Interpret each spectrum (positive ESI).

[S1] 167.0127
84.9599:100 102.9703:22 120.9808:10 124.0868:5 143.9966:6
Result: Likely inorganic or metal-containing ion. Confidence 0.80. Eluted at 1611 s.

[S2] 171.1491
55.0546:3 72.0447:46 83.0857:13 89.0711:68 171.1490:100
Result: Ion C9H19N2O+, likely [M+H]+ of C9H18N2O; structure open. Confidence 0.90. Eluted at 1612 s.
Annotated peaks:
m/z 171.1490 C9H19N2O+ precursor
m/z 89.0711 C3H9N2O+ (C6H10 lost)
m/z 83.0857 C6H11+ (C3H8N2O lost)
m/z 72.0447 C3H6NO+ (C6H13N lost)
m/z 55.0546 C4H7+ (C5H12N2O lost)
Chance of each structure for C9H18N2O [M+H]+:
3-Cyclohexyl-1,1-dimethylurea, CN(C)C(=O)NC1CCCCC1 14%
something else 86%

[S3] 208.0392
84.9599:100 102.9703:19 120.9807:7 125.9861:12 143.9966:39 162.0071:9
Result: Probably not a sample metabolite as such: calcium adduct ion, CaC7H10N3O2+. Confidence 0.80. Eluted at 1612 s.

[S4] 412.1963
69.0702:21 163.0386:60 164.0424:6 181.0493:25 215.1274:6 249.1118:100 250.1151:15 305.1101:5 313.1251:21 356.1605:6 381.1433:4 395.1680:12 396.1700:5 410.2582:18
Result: Ion C20H30NO8+, likely [M+NH4]+ of C20H26O8; structure open. Confidence 0.90. Eluted at 1612 s.
Annotated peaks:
m/z 395.1680 C20H27O8+ (NH3 lost)
m/z 249.1118 C14H17O4+ (C6H13NO4 lost)
m/z 215.1274 C11H19O4+ (C9H11NO4 lost)
m/z 181.0493 C9H9O4+
m/z 163.0386 C9H7O3+
m/z 69.0702 C5H9+

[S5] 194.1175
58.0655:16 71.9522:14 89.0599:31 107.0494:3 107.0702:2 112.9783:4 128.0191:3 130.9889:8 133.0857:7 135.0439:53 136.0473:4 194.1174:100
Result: Tentative composition C11H16NO2+. The call may need more than this one scan. Confidence 0.76. Eluted at 1613 s.
Annotated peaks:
m/z 194.1174 C11H16NO2+ precursor
m/z 135.0439 C8H7O2+ (C3H9N lost)
m/z 107.0494 C7H7O+ (C4H9NO lost)
m/z 58.0655 C3H8N+ (C8H8O2 lost)

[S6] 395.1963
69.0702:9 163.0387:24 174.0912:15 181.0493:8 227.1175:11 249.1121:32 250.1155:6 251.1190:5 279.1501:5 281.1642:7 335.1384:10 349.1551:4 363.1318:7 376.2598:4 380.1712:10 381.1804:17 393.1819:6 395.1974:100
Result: Ion C23H27N2O4+, likely [M+H]+ of C23H26N2O4; structure open. Confidence 0.86. Eluted at 1613 s.
Annotated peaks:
m/z 395.1974 C23H27N2O4+ precursor
m/z 381.1804 C22H25N2O4+ (CH2 lost)
m/z 380.1712 C22H24N2O4+•
m/z 349.1551 C21H21N2O3+ (C2H6O lost)
m/z 335.1384 C20H19N2O3+ (C3H8O lost)
m/z 281.1642 C18H21N2O+ (C5H6O3 lost)
m/z 279.1501 C18H19N2O+ (C5H8O3 lost)
m/z 249.1121 C14H17O4+ (C9H10N2 lost)
m/z 227.1175 C14H15N2O+ (C9H12O3 lost)
m/z 181.0493 C9H9O4+
m/z 174.0912 C11H12NO+
m/z 163.0387 C9H7O3+
m/z 69.0702 C5H9+

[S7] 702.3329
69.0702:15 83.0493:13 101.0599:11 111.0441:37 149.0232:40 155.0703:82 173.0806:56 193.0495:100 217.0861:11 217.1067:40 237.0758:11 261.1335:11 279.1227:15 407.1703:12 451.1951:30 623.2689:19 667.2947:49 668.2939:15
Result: Ranked ion formulas (unconfirmed): C33H52NO15+ 0.56. If right, neutral C33H48O15, [M+NH4]+. Under C33H52NO15+: fragments: 668.2939 C32H46NO14+, 667.2947 C33H47O14+, 623.2689 C31H43O13+, 451.1951 C23H31O9+, 407.1703 C21H27O8+, 279.1227 C15H19O5+, 261.1335 C12H21O6+, 237.0758 C12H13O5+, 217.1067 C10H17O5+, 217.0861 C13H13O3+, 193.0495 C10H9O4+, 173.0806 C8H13O4+, 155.0703 C8H11O3+, 149.0232 C8H5O3+, 111.0441 C6H7O2+, 101.0599 C5H9O2+, 83.0493 C5H7O+, 69.0702 C5H9+. Mass differences fit H2O + NH3 to 667.2947. Eluted at 1614 s.

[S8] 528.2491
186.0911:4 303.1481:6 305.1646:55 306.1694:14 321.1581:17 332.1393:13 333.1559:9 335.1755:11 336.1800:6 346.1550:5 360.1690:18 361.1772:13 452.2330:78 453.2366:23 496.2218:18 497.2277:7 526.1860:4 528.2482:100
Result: Ion C31H34N3O5+, likely [M+H]+ of C31H33N3O5; structure open. Confidence 0.71. Eluted at 1614 s.
Annotated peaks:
m/z 528.2482 C31H34N3O5+ precursor
m/z 496.2218 C30H30N3O4+ (CH4O lost)
m/z 452.2330 C29H30N3O2+ (C2H4O3 lost)
m/z 361.1772 C19H25N2O5+ (C12H9N lost)
m/z 360.1690 C22H22N3O2+ (C9H12O3 lost)
m/z 346.1550 C21H20N3O2+ (C10H14O3 lost)
m/z 336.1800 C18H26NO5+ (C13H8N2 lost)
m/z 335.1755 C21H23N2O2+ (C10H11NO3 lost)
m/z 333.1559 C18H23NO5+•
m/z 332.1393 C20H18N3O2+ (C11H16O3 lost)
m/z 321.1581 C20H21N2O2+
m/z 305.1646 C20H21N2O+
m/z 303.1481 C20H19N2O+
m/z 186.0911 C12H12NO+

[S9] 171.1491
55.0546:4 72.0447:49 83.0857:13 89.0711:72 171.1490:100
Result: Ion C9H19N2O+, likely [M+H]+ of C9H18N2O; structure open. Confidence 0.90. Eluted at 1615 s.
Annotated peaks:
m/z 171.1490 C9H19N2O+ precursor
m/z 89.0711 C3H9N2O+ (C6H10 lost)
m/z 83.0857 C6H11+ (C3H8N2O lost)
m/z 72.0447 C3H6NO+ (C6H13N lost)
m/z 55.0546 C4H7+ (C5H12N2O lost)
Chance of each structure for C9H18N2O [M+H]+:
3-Cyclohexyl-1,1-dimethylurea, CN(C)C(=O)NC1CCCCC1 14%
something else 86%

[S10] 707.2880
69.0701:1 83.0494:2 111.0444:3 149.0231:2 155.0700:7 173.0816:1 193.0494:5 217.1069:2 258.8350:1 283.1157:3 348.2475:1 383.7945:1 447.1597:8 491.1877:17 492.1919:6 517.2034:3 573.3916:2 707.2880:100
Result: Low-mass fragments fit 111.0444 C6H7O2+, 83.0494 C5H7O+, 69.0701 C5H9+. Eluted at 1616 s.

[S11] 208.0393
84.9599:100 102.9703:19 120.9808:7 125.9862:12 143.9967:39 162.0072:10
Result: Probably not a sample metabolite as such: calcium adduct ion, CaC7H10N3O2+. Confidence 0.80. Eluted at 1616 s.

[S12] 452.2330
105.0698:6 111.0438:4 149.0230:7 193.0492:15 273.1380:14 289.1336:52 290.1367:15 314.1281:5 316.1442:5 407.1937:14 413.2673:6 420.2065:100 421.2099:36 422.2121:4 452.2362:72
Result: Mass differences fit CH4O to 420.2065. Low-mass fragments fit 105.0698 C8H9+. Eluted at 1616 s.

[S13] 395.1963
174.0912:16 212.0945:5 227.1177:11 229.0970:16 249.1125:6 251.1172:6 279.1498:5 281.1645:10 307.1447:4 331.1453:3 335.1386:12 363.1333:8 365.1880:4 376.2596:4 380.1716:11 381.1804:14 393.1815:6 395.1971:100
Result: Ion C23H27N2O4+, likely [M+H]+ of C23H26N2O4; structure open. Confidence 0.83. Eluted at 1617 s.
Annotated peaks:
m/z 395.1971 C23H27N2O4+ precursor
m/z 381.1804 C22H25N2O4+ (CH2 lost)
m/z 380.1716 C22H24N2O4+•
m/z 365.1880 C22H25N2O3+ (CH2O lost)
m/z 335.1386 C20H19N2O3+ (C3H8O lost)
m/z 331.1453 C21H19N2O2+ (C2H8O2 lost)
m/z 307.1447 C19H19N2O2+ (C4H8O2 lost)
m/z 281.1645 C18H21N2O+ (C5H6O3 lost)
m/z 279.1498 C18H19N2O+ (C5H8O3 lost)
m/z 251.1172 C16H15N2O+ (C7H12O3 lost)
m/z 249.1125 C14H17O4+ (C9H10N2 lost)
m/z 229.0970 C13H13N2O2+ (C10H14O2 lost)
m/z 227.1177 C14H15N2O+ (C9H12O3 lost)
m/z 212.0945 C13H12N2O+•
m/z 174.0912 C11H12NO+

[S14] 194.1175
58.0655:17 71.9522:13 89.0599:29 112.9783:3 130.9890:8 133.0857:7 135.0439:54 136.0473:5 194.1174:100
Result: Tentative composition C11H16NO2+. The call may need more than this one scan. Confidence 0.84. Eluted at 1617 s.
Annotated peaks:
m/z 194.1174 C11H16NO2+ precursor
m/z 135.0439 C8H7O2+ (C3H9N lost)
m/z 58.0655 C3H8N+ (C8H8O2 lost)
Chance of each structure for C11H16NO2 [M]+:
(4-carboxyphenyl)methyl-trimethylazanium, C[N+](C)(C)Cc1ccc(C(=O)O)cc1 11%
something else 89%

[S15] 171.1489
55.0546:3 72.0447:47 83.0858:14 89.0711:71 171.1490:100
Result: Ion C9H19N2O+, likely [M+H]+ of C9H18N2O; structure open. Confidence 0.89. Eluted at 1620 s.
Annotated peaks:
m/z 171.1490 C9H19N2O+ precursor
m/z 89.0711 C3H9N2O+ (C6H10 lost)
m/z 83.0858 C6H11+ (C3H8N2O lost)
m/z 72.0447 C3H6NO+ (C6H13N lost)
m/z 55.0546 C4H7+ (C5H12N2O lost)
Chance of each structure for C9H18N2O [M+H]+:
3-Cyclohexyl-1,1-dimethylurea, CN(C)C(=O)NC1CCCCC1 14%
something else 86%

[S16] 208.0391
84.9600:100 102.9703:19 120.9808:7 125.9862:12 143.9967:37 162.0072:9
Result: Probably not a sample metabolite as such: calcium adduct ion, CaC7H10N3O2+. Confidence 0.80. Eluted at 1621 s.

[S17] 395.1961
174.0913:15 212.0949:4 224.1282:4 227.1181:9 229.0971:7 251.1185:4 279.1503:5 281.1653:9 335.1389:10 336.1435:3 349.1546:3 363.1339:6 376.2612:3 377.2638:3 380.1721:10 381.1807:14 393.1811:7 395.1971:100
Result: Ion C23H27N2O4+, likely [M+H]+ of C23H26N2O4; structure open. Confidence 0.84. Eluted at 1621 s.
Annotated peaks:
m/z 395.1971 C23H27N2O4+ precursor
m/z 381.1807 C22H25N2O4+ (CH2 lost)
m/z 380.1721 C22H24N2O4+•
m/z 349.1546 C21H21N2O3+ (C2H6O lost)
m/z 335.1389 C20H19N2O3+ (C3H8O lost)
m/z 281.1653 C18H21N2O+ (C5H6O3 lost)
m/z 279.1503 C18H19N2O+ (C5H8O3 lost)
m/z 251.1185 C16H15N2O+ (C7H12O3 lost)
m/z 229.0971 C13H13N2O2+ (C10H14O2 lost)
m/z 227.1181 C14H15N2O+ (C9H12O3 lost)
m/z 224.1282 C12H18NO3+ (C11H9NO lost)
m/z 212.0949 C13H12N2O+•
m/z 174.0913 C11H12NO+

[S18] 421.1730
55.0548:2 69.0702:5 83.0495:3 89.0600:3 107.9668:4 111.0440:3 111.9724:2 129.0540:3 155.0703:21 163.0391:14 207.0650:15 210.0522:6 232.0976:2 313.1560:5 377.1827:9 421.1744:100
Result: Ion C22H26N2NaO5+, likely [M+Na]+ of C22H26N2O5; structure open. This ion alone may not settle the call. Confidence 0.90. Eluted at 1623 s.
Annotated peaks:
m/z 421.1744 C22H26N2NaO5+ precursor
m/z 377.1827 C21H26N2NaO3+ (CO2 lost)
m/z 232.0976 C13H14NO3+ (C9H12NNaO2 lost)
m/z 210.0522 C11H9NNaO2+
m/z 207.0650 C11H11O4+
m/z 163.0391 C9H7O3+
m/z 155.0703 C8H11O3+
m/z 129.0540 C6H9O3+
m/z 111.0440 C6H7O2+
m/z 83.0495 C5H7O+
m/z 69.0702 C5H9+
m/z 55.0548 C4H7+

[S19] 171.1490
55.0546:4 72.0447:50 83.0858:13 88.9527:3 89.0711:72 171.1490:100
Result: Ion C9H19N2O+, likely [M+H]+ of C9H18N2O; structure open. Confidence 0.89. Eluted at 1624 s.
Annotated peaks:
m/z 171.1490 C9H19N2O+ precursor
m/z 89.0711 C3H9N2O+ (C6H10 lost)
m/z 83.0858 C6H11+ (C3H8N2O lost)
m/z 72.0447 C3H6NO+ (C6H13N lost)
m/z 55.0546 C4H7+ (C5H12N2O lost)
Chance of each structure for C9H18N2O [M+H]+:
3-Cyclohexyl-1,1-dimethylurea, CN(C)C(=O)NC1CCCCC1 14%
something else 86%

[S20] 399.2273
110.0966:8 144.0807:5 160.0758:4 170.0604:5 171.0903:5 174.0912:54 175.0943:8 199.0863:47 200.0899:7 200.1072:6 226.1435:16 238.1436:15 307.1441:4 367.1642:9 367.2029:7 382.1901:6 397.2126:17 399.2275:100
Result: [M+H]+ of C23H30N2O4; probably Mitragynine, CCC1CN2CCc3c([nH]c4cccc(OC)c34)C2CC1C(=COC)C(=O)OC or a near isomer. Confidence 0.90. Eluted at 1625 s.
Annotated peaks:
m/z 399.2275 C23H31N2O4+ precursor
m/z 367.2029 C22H27N2O3+ (CH4O lost)
m/z 238.1436 C13H20NO3+ (C10H11NO lost)
m/z 226.1435 C12H20NO3+ (C11H11NO lost)
m/z 200.1072 C13H14NO+ (C10H17NO3 lost)
m/z 199.0863 C12H11N2O+
m/z 174.0912 C11H12NO+
m/z 170.0604 C11H8NO+
m/z 160.0758 C10H10NO+
m/z 144.0807 C10H10N+
m/z 110.0966 C7H12N+

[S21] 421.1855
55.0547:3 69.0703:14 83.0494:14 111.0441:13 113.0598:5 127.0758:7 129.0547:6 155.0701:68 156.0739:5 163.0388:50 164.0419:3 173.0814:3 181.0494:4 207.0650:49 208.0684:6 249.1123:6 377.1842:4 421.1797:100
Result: Low-mass fragments fit 127.0758 C7H11O2+, 83.0494 C5H7O+, 69.0703 C5H9+, 55.0547 C4H7+. Eluted at 1625 s.

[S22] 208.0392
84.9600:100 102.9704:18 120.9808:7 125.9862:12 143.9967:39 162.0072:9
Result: Probably not a sample metabolite as such: calcium adduct ion, CaC7H10N3O2+. Confidence 0.80. Eluted at 1625 s.

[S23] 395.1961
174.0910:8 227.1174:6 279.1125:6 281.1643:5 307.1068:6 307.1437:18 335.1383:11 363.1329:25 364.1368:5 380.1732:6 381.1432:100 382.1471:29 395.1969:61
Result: Tentative composition C23H27N2O4+. This scan alone may not settle the call. Some main peaks are unassigned, so the spectrum may be mixed. Eluted at 1626 s.

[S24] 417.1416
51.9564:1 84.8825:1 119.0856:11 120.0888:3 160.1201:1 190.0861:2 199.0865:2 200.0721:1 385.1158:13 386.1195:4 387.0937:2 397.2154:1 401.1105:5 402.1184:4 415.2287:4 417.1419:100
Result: Ion C22H22N2NaO5+, likely [M+Na]+ of C22H22N2O5; structure open. This ion alone may not settle the call. Confidence 0.87. Eluted at 1626 s.
Annotated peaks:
m/z 417.1419 C22H22N2NaO5+ precursor
m/z 402.1184 C21H19N2NaO5+•
m/z 401.1105 C21H18N2NaO5+ (CH4 lost)
m/z 387.0937 C20H16N2NaO5+ (C2H6 lost)
m/z 385.1158 C21H18N2NaO4+ (CH4O lost)
m/z 199.0865 C12H11N2O+
m/z 190.0861 C11H12NO2+
m/z 119.0856 C9H11+

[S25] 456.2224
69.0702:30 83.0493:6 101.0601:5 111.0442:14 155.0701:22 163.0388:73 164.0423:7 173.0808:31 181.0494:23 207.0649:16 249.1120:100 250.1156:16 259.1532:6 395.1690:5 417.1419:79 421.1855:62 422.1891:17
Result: Tentative composition C22H34NO9+. Confidence 0.56. Eluted at 1628 s.
Annotated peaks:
m/z 421.1855 C22H29O8+ (H2O + NH3 lost)
m/z 395.1690 C20H27O8+ (C2H7NO lost)
m/z 259.1532 C13H23O5+ (C9H11NO4 lost)
m/z 249.1120 C14H17O4+
m/z 207.0649 C11H11O4+
m/z 181.0494 C9H9O4+
m/z 173.0808 C8H13O4+
m/z 163.0388 C9H7O3+
m/z 155.0701 C8H11O3+
m/z 111.0442 C6H7O2+
m/z 101.0601 C5H9O2+
m/z 83.0493 C5H7O+
m/z 69.0702 C5H9+

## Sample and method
Source: Mitragyna speciosa
Acquired on: Q Exactive Plus
Strain: red vein
Material: leaf
Method: positive mode, Q Exactive Plus
Study: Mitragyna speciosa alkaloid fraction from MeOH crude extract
Tags: Natural Product
